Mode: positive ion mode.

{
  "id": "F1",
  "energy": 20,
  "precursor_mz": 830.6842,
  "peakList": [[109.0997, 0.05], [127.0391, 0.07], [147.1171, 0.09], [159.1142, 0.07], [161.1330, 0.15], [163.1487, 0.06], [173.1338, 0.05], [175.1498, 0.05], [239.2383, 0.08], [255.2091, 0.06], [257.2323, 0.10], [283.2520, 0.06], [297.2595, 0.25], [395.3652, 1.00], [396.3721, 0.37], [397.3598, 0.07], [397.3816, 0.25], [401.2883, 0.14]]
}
The ion is C51H92NO7+. A better scan would help confirm this. Elutes at 5.9 min.

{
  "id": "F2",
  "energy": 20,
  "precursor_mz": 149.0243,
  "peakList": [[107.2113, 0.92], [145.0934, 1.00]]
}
The ion is C8H5O3+. Possibly formed in the source. Some main peaks are unassigned, so the spectrum may be mixed. Elutes at 1.4 min.

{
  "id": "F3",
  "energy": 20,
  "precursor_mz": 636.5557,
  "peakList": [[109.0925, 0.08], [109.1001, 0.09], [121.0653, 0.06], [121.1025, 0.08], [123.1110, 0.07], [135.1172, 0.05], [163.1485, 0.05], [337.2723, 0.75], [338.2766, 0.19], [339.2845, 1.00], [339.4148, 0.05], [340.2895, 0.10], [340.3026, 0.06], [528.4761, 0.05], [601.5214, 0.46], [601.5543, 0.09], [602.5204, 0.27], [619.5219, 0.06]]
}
The ion is C39H74NO5+. A better scan would help confirm this. Elutes at 5.2 min.

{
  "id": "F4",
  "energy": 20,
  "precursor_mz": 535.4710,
  "peakList": [[105.0696, 0.26, "C8H9+"], [107.0906, 0.08], [111.0076, 0.28, "C5H3O3+"], [121.0999, 0.25], [127.0399, 0.35, "C6H7O3+"], [133.1022, 0.09, "C10H13+"], [139.0356, 0.19], [139.0452, 0.23], [177.1669, 0.11], [223.1439, 0.14], [237.1469, 0.10], [247.1616, 0.09], [251.1637, 0.22, "C15H23O3+"], [364.2862, 0.14], [377.3241, 0.10], [517.4646, 1.00, "C34H61O3+ (loss of H2O)"], [518.4738, 0.20, "C34H62O3+•"], [535.4719, 0.25, "C34H63O4+ (precursor)"]]
}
Tentative composition C34H63O4+. Elutes at 5.2 min.

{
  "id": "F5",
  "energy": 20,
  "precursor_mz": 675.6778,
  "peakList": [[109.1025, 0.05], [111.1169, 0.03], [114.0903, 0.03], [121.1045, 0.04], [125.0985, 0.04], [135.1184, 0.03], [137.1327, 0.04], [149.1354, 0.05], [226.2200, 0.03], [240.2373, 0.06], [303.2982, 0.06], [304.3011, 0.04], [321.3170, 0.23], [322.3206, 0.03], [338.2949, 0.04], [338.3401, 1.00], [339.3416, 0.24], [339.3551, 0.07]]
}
The ion is C44H87N2O2+. A better scan would help confirm this. Elutes at 3.4 min.

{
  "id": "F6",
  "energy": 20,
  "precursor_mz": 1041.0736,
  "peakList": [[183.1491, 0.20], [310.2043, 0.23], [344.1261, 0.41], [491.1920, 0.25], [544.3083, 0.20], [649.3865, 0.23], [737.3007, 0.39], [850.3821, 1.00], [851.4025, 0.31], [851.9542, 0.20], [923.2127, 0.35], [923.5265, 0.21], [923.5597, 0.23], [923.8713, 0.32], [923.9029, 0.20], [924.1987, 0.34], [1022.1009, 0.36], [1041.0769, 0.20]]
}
Likely multiply charged ion. Another ion of the same compound would help confirm this. The spectrum may be mixed. Elutes at 1.9 min.

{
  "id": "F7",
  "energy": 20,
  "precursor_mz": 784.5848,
  "peakList": [[184.0739, 1.00, "C5H15NO4P+"], [184.1103, 0.02], [185.0775, 0.05], [784.5856, 0.23, "C44H83NO8P+ (precursor)"]]
}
Likely formula C44H82NO8P ([M+H]+, ion C44H83NO8P+). Elutes at 4.3 min.

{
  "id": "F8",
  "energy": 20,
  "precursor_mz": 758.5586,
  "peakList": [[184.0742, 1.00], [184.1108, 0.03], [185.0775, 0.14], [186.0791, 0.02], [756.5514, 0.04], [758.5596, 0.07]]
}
Likely the lipid PC 34:3 (C42H78NO8P, [M+H]+). What was isolated is the M+2 isotope of that ion. Elutes at 3.9 min.

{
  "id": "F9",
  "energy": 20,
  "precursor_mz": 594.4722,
  "peakList": [[109.1011, 0.09, "C8H13+"], [121.0986, 0.04], [135.1174, 0.13], [147.1168, 0.24, "C11H15+"], [149.1350, 0.08], [161.1333, 0.18, "C12H17+"], [175.1444, 0.05], [175.1539, 0.04], [189.1640, 0.06, "C14H21+"], [215.1765, 0.08], [217.1932, 0.04], [243.2130, 0.06, "C18H27+"], [257.2227, 0.04], [287.2701, 0.04], [315.3038, 0.04, "C23H39+"], [397.3834, 1.00, "C29H49+"], [398.3872, 0.34], [399.3769, 0.06]]
}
[M+NH4]+ of C35H60O6; a weak lead is Daucosterol, CCC(CCC(C)C1CCC2C3CC=C4CC(OC5OC(CO)C(O)C(O)C5O)CCC4(C)C3CCC12C)C(C)C or something close to it. Elutes at 3.4 min.
Structure candidates for C35H60O6 [M+NH4]+, most likely first: Daucosterol, CCC(CCC(C)C1CCC2C3CC=C4CC(OC5OC(CO)C(O)C(O)C5O)CCC4(C)C3CCC12C)C(C)C (0.56) | other (0.44)

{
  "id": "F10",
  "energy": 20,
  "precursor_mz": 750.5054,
  "peakList": [[184.0737, 1.00, "C5H15NO4P+"], [185.0763, 0.06], [750.5057, 0.19, "C42H73NO8P+ (precursor)"]]
}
Likely formula C42H72NO8P ([M+H]+, ion C42H73NO8P+). Elutes at 3.3 min.

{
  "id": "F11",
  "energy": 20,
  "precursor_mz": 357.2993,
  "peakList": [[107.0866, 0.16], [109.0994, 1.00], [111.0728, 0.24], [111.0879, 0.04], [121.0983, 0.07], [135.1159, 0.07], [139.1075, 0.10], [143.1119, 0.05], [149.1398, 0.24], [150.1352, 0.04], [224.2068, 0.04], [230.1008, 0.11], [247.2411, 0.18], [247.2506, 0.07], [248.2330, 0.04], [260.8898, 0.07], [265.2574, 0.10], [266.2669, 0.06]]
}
Tentative composition C21H41O4+. Some main peaks are unassigned, so the spectrum may be mixed. Elutes at 2.6 min.

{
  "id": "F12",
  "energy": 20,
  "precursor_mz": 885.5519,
  "peakList": [[547.2332, 0.85, "C33H31N4O4+"], [548.2392, 0.35], [549.2390, 0.05], [575.2302, 0.03], [579.2576, 0.10], [580.2584, 0.03], [606.2458, 0.17, "C35H34N4O6+•"], [607.2539, 1.00, "C35H35N4O6+"], [608.2578, 0.41], [609.2643, 0.09], [857.5538, 0.10], [858.5636, 0.04], [885.5502, 0.89, "C55H73N4O6+ (precursor)"]]
}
Likely formula C55H72N4O6 ([M+H]+, ion C55H73N4O6+). Elutes at 5.2 min.
Structure candidates for C55H72N4O6 [M+H]+, most likely first: C=CC1=C(C)C2=NC1=CC1=NC(=C(CC)C1=CO)C=c1[nH]c3c(c1C)C(=O)C(C(=O)OC)C=3C1=NC(=C2)C(C)C1CCC(=O)OCC=C(C)CCCC(C)CCCC(C)CCCC(C)C (0.30) | C=CC1=C(C)C2=NC1=CC1=NC(=CC3=NC4=C(C5=NC(=C2)C(C)C5CCC(=O)OCC=C(C)CCCC(C)CCCC(C)CCCC(C)C)C(O)(C(=O)OC)C(=O)C4=C3C)C(CC)=C1C (0.07) | C=CC1=C2C=C3N=C(C=c4[nH]c5c(c4C)C(=O)C(C(=O)OC)C=5C4=NC(=CC(=N2)C1=CO)C(C)C4CCC(=O)OCC=C(C)CCCC(C)CCCC(C)CCCC(C)C)C(CC)=C3C (0.04) | other (0.59)

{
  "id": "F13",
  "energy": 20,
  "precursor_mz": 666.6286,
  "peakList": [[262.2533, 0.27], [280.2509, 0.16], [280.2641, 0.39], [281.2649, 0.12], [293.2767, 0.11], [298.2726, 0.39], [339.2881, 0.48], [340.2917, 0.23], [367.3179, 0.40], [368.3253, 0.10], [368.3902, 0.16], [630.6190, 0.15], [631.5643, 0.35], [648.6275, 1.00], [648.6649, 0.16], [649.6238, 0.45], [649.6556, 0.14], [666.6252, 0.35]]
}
No confident match or formula. Elutes at 6.0 min.

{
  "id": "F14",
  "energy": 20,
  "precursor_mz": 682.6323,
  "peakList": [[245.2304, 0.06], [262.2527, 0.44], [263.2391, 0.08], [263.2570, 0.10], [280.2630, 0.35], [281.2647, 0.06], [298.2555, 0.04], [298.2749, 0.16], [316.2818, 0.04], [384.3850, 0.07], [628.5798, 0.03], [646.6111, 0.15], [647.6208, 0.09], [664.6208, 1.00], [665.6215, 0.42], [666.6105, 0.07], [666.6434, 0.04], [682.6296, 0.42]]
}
The ion is C42H84NO5+. Elutes at 5.7 min.

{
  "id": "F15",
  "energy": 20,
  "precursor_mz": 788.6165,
  "peakList": [[184.0741, 1.00, "C5H15NO4P+"], [185.0791, 0.05], [788.6183, 0.24, "C44H87NO8P+ (precursor)"]]
}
Likely formula C44H86NO8P ([M+H]+, ion C44H87NO8P+). A better scan would help confirm this. Elutes at 4.8 min.

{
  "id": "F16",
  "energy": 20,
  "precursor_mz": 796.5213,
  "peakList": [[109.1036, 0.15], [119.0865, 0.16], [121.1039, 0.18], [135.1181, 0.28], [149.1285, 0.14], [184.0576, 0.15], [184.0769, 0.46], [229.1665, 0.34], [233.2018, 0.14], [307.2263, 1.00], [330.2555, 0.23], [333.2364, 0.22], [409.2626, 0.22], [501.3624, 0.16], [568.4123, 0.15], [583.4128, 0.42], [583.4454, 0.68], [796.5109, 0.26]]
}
By mass alone: 149.1285 C6H17N2O2+, 119.0865 C9H11+. Elutes at 2.7 min.

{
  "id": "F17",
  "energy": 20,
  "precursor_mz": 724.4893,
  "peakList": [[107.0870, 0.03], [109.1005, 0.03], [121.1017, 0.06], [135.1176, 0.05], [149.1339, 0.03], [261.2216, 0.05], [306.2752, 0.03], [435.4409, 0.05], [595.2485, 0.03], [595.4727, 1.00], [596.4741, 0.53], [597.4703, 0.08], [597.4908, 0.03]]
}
The ion is C40H71NO8P+. Elutes at 3.5 min.

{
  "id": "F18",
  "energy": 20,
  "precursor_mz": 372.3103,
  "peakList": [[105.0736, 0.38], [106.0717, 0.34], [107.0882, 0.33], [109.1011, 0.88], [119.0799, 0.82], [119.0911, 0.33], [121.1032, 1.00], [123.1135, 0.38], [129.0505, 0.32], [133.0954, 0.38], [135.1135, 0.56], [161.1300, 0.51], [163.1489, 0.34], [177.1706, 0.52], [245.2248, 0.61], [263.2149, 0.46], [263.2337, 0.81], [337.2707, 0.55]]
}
The ion is C21H42NO4+. Some main peaks are unassigned, so the spectrum may be mixed. Elutes at 2.3 min.

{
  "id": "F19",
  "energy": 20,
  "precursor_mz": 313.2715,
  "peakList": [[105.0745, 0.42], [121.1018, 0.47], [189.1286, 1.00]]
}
Tentative composition C19H37O3+. Another ion of the same compound would help confirm this. Some main peaks are unassigned, so the spectrum may be mixed. Elutes at 2.5 min.

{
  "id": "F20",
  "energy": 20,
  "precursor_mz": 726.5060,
  "peakList": [[107.0865, 0.03], [109.1013, 0.03], [121.1012, 0.03], [133.1031, 0.03], [135.1184, 0.03], [169.0262, 0.04], [184.0737, 0.78, "C5H15NO4P+"], [185.0794, 0.02], [261.2189, 0.02], [337.2766, 0.02], [597.4872, 1.00], [598.4887, 0.42], [599.4977, 0.12]]
}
The ion is C40H73NO8P+. Elutes at 3.7 min.

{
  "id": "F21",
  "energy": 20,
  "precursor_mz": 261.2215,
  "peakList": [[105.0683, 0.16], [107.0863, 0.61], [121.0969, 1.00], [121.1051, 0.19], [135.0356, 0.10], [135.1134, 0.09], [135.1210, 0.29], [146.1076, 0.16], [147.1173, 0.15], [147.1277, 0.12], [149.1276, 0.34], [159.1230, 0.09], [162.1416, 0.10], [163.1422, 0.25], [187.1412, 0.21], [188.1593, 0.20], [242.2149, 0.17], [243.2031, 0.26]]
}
The ion is C18H29O+. Possibly formed in the source. Some main peaks are unassigned, so the spectrum may be mixed. Elutes at 2.0 min.

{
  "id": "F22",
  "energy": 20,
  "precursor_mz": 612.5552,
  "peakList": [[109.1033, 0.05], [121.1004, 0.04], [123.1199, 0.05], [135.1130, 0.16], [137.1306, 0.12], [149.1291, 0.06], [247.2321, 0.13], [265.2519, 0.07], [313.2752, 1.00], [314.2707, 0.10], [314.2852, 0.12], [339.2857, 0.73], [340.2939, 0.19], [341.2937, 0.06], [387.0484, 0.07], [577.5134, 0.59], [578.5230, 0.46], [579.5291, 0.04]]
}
The ion is C37H74NO5+. A better scan would help confirm this. Elutes at 5.4 min.

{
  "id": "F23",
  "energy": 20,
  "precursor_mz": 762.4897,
  "peakList": [[137.0554, 0.08], [137.0650, 0.07], [231.1741, 0.07, "C16H23O+"], [249.1849, 0.06, "C16H25O2+"], [277.1812, 1.00, "C17H25O3+"], [278.1842, 0.23], [293.9267, 0.17], [320.2147, 0.05], [320.2336, 0.06], [589.3976, 0.09], [589.4443, 0.91, "C36H62O4P+"], [590.0820, 0.06], [590.4380, 0.23], [590.4678, 0.11, "C32H64NO8+"], [621.4682, 0.88, "C37H66O5P+"], [622.4790, 0.28, "C33H69NO7P+"], [730.4531, 0.15], [762.4877, 0.31, "C39H73NO11P+ (precursor)"]]
}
Tentatively the lipid PE 34:3;O3 (C39H72NO11P, [M+H]+). Elutes at 2.8 min.

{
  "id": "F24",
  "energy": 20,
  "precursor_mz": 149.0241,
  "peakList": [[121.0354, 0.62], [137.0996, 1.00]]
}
The ion is C8H5O3+. Possibly formed in the source. Some main peaks are unassigned, so the spectrum may be mixed. Elutes at 1.3 min.

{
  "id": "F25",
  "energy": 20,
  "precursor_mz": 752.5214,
  "peakList": [[184.0736, 1.00, "C5H15NO4P+"], [185.0746, 0.08], [752.5206, 0.18, "C42H75NO8P+ (precursor)"]]
}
Likely formula C42H74NO8P ([M+H]+, ion C42H75NO8P+). Likely class: Glycerophospholipids. Elutes at 3.5 min.

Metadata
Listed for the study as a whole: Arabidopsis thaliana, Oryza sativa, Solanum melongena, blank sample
Mass spectrometer: Waters XEVO-G2QTOF
Dataset: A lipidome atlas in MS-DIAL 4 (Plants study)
